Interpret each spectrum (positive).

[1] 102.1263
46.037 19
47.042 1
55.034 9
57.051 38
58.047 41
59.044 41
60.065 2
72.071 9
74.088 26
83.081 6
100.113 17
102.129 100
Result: Tentative composition C6H16N+. Some main peaks are unassigned, so the spectrum may be mixed. Eluted at 892 s.

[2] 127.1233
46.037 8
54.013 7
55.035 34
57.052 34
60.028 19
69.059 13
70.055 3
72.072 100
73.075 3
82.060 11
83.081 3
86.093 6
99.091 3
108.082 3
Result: Tentative composition C7H15N2+. A better scan would help confirm this. Some main peaks are unassigned, so the spectrum may be mixed. Eluted at 863 s.

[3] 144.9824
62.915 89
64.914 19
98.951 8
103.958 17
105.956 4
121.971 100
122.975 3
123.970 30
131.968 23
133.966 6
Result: Tentative composition C5H2N2NaS+. Some main peaks are unassigned, so the spectrum may be mixed. Eluted at 837 s.

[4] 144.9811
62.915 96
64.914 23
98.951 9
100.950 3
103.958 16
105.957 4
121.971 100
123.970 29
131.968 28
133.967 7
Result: Reads as inorganic or metal-containing ion. Eluted at 906 s.

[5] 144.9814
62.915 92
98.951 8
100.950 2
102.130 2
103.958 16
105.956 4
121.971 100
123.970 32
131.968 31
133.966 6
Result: Reads as inorganic or metal-containing ion. Eluted at 885 s.

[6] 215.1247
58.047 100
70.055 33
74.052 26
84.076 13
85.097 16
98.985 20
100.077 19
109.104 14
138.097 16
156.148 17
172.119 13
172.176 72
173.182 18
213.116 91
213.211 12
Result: Mass differences fit HNCO to 172.119. No formula scored well. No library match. Eluted at 838 s.

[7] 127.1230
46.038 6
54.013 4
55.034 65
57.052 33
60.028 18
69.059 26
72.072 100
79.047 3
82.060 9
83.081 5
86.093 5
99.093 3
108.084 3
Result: Tentative composition C7H15N2+. A better scan would help confirm this. Some main peaks are unassigned, so the spectrum may be mixed. Eluted at 832 s.

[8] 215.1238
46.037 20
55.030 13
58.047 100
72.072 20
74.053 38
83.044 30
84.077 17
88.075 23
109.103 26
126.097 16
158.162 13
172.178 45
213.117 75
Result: Low-mass fragments fit 55.030 C2H3N2+. No formula scored well. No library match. Eluted at 905 s.

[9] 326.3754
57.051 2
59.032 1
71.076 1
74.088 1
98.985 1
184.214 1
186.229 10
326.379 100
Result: Tentative composition C22H48N+. A better scan would help confirm this. Eluted at 815 s.

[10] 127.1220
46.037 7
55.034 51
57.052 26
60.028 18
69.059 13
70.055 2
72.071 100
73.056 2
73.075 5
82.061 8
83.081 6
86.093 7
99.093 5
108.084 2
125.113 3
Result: Tentative composition C7H15N2+. A better scan would help confirm this. Some main peaks are unassigned, so the spectrum may be mixed. Eluted at 792 s.

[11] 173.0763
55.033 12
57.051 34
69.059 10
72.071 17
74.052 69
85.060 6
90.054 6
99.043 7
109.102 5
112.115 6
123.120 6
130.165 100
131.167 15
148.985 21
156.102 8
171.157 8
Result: No formula scored well. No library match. Eluted at 793 s.

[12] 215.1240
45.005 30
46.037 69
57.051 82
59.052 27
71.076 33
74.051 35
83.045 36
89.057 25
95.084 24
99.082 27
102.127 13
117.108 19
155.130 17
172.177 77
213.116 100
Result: Low-mass fragments fit 99.082 C6H11O+. No formula scored well. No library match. Eluted at 800 s.

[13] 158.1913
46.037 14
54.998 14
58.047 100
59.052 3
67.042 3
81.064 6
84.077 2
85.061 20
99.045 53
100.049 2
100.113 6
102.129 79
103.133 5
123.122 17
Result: Mass differences fit C4H8 to 102.129. Low-mass fragments fit 100.113 C6H14N+. No formula scored well. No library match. Eluted at 813 s.

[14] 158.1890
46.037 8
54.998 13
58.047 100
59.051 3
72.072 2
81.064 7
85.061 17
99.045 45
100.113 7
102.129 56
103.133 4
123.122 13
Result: No formula scored well. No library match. Eluted at 780 s.

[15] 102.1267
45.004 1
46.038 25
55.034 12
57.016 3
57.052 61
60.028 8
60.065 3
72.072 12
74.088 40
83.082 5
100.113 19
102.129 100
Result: Tentative composition C6H16N+. Some main peaks are unassigned, so the spectrum may be mixed. Eluted at 855 s.

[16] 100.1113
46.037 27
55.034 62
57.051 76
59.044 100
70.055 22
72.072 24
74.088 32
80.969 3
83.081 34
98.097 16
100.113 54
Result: Tentative composition C6H14N+. Some main peaks are unassigned, so the spectrum may be mixed. Eluted at 801 s.

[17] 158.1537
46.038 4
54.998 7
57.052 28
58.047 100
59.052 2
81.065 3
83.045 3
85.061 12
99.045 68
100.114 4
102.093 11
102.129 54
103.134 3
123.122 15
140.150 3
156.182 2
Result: Ion formula C9H20NO+; adduct and structure open. A better scan would help confirm this. Some main peaks are unassigned, so the spectrum may be mixed. Eluted at 898 s.

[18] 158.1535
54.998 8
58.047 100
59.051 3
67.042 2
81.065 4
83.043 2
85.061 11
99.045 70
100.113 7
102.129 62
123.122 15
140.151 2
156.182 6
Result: Ion formula C9H20NO+; adduct and structure open. A better scan would help confirm this. Eluted at 805 s.

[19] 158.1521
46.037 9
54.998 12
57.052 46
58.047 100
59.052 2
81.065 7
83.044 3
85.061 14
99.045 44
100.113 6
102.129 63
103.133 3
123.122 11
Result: Tentative composition C9H20NO+. Some main peaks are unassigned, so the spectrum may be mixed. Eluted at 831 s.

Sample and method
Species: Taonia atomaria
Acquired on: LCMS-qTOF
Preparation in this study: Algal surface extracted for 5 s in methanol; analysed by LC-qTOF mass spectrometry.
Study design: Surface metabolites of the brown alga Taonia atomaria were extracted by a brief methanol dip as part of the EMBRC-France EMPREINTES project.
Material: algal surface extract
Extract: methanol, 5 s surface dip
Project: Taonia atomaria EMPREINTES project
Repository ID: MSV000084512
